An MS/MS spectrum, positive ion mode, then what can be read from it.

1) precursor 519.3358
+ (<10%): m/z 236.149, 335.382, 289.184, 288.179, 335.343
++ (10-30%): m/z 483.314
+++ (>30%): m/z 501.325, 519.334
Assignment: Tentative composition C26H48NO9+. What was isolated is the M+1 isotope of that ion. tR 340 s.

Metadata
Sample origin: Ptelea trifoliata
Mass spectrometer: Orbitrap Fusion
Study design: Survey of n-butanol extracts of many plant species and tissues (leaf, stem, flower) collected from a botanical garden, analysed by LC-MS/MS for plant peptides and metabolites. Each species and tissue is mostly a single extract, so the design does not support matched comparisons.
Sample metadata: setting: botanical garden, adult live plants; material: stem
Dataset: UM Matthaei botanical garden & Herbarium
